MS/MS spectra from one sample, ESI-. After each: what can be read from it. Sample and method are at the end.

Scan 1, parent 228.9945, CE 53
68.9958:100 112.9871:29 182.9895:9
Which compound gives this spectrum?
Best ion formula, uncertain: C4H3F6O4-. Estimated probability 0.84. Elutes at 0.1 min.

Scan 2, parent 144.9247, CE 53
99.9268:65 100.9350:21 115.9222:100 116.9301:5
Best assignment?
Reads as inorganic or metal-containing ion. Estimated probability 0.80. Elutes at 0.1 min.

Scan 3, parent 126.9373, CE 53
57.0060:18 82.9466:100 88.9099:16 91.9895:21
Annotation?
Reads as inorganic or metal-containing ion. Estimated probability 0.65. Elutes at 0.2 min.

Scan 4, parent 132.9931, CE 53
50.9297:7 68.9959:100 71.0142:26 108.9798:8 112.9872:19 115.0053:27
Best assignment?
No annotation. The spectrum may be mixed. Elutes at 0.2 min.

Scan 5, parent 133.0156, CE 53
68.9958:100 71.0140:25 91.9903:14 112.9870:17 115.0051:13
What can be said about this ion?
Best ion formula, uncertain: C5HN4O-. A better scan would help confirm this. Much of the strong signal is not assigned to this ion. The spectrum may be mixed. Elutes at 0.2 min.

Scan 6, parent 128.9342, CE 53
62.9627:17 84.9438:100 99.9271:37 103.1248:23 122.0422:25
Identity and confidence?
Reads as inorganic or metal-containing ion. Estimated probability 0.65. Elutes at 0.2 min.

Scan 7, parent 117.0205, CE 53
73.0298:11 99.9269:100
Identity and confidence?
Reads as inorganic or metal-containing ion. A better scan would help confirm this. Estimated probability 0.78. The spectrum may be mixed. Elutes at 0.3 min.

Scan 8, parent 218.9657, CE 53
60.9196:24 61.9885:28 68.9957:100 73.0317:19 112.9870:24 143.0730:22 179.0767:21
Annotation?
Best ion formula, uncertain: C3H2ClF6O2-. A better scan would help confirm this. Elutes at 0.3 min.

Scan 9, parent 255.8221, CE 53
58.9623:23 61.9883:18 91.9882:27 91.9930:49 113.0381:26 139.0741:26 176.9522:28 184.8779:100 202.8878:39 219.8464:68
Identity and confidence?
Reads as inorganic or metal-containing ion. Estimated probability 0.80. Elutes at 0.4 min.

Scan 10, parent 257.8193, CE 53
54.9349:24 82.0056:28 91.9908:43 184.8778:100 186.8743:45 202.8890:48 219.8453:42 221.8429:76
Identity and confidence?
Reads as inorganic or metal-containing ion. Estimated probability 0.80. Elutes at 0.4 min.

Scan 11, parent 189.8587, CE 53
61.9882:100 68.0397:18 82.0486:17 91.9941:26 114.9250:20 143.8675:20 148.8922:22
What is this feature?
Reads as inorganic or metal-containing ion. A better scan would help confirm this. Estimated probability 0.78. Elutes at 0.4 min.

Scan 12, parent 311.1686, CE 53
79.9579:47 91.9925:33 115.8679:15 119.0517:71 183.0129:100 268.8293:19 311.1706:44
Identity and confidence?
Likely formula C17H28O3S ([M-H]-, ion C17H27O3S-). Class: Benzene and substituted derivatives. A better scan would help confirm this. Estimated probability 0.93. Elutes at 0.4 min.
Chance of each structure for C17H28O3S [M-H]-: C11-LAS, CCCCCCC(CCCC)c1ccc(S(=O)(=O)O)cc1 10%; 4-undecan-3-ylbenzenesulfonic acid, CCCCCCCCC(CC)c1ccc(S(=O)(=O)O)cc1 6%; 4-undecan-6-ylbenzenesulfonic acid, CCCCCC(CCCCC)c1ccc(S(=O)(=O)O)cc1 5%; 4-undecan-4-ylbenzenesulfonic acid, CCCCCCCC(CCC)c1ccc(S(=O)(=O)O)cc1 (in silico) 4%; none of these 75%

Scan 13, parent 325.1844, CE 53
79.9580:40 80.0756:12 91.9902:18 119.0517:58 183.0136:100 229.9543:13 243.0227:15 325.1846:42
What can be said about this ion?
Composition C18H29O3S-; not identified further. A better scan would help confirm this. Elutes at 0.4 min.

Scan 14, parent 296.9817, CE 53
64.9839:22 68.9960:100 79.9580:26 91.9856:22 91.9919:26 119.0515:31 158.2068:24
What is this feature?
Best ion formula, uncertain: C5H4F6NaO6-. This ion alone may not settle the call. Estimated probability 0.88. Elutes at 0.4 min.

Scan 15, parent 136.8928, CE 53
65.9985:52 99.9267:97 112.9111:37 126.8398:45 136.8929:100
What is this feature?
Reads as inorganic or metal-containing ion. Estimated probability 0.65. The spectrum may be mixed. Elutes at 0.4 min.

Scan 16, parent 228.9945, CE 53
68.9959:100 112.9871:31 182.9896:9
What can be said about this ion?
Best ion formula, uncertain: C4H3F6O4-. Estimated probability 0.84. Elutes at 0.5 min.

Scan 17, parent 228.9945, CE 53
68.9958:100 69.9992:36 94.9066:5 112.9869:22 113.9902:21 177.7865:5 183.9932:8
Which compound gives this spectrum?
Composition C4H3F6O4-; not identified further. Class: Organooxygen compounds. A better scan would help confirm this. Estimated probability 0.96. Elutes at 0.5 min.

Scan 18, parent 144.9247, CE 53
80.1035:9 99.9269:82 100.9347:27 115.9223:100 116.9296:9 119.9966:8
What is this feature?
Reads as inorganic or metal-containing ion. Estimated probability 0.80. Elutes at 0.5 min.

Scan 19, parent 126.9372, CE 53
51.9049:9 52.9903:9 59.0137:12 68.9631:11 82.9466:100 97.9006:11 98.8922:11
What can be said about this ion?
Reads as inorganic or metal-containing ion. Estimated probability 0.65. Elutes at 0.6 min.

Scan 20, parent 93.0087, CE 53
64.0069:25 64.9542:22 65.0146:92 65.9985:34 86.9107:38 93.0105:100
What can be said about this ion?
Precursor loses HCN to 65.9985, CO to 65.0146. Elutes at 0.6 min.

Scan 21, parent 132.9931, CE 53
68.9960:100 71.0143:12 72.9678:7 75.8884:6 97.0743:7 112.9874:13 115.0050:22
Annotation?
Unassigned. The spectrum may be mixed. Elutes at 0.6 min.

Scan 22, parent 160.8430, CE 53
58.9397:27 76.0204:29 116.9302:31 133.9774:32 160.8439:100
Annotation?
Reads as inorganic or metal-containing ion. A better scan would help confirm this. Estimated probability 0.78. Elutes at 0.6 min.

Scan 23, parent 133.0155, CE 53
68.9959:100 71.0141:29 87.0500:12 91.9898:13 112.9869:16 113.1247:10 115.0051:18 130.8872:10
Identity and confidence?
Best ion formula, uncertain: C5HN4O-. A better scan would help confirm this. Much of the strong signal is not assigned to this ion. The spectrum may be mixed. Elutes at 0.6 min.

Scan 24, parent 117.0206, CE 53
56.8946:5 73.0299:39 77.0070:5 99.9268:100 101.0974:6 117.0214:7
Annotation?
Reads as inorganic or metal-containing ion. A better scan would help confirm this. Estimated probability 0.78. The spectrum may be mixed. Elutes at 0.7 min.

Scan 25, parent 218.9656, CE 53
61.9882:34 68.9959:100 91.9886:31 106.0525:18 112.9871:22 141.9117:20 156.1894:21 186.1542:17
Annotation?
Best ion formula, uncertain: C3H2ClF6O2-. A better scan would help confirm this. Much of the strong signal is not assigned to this ion. Elutes at 0.7 min.

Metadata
Acquired on: Thermo Q Exactive Orbitrap
Sample: run type: blank
Dataset: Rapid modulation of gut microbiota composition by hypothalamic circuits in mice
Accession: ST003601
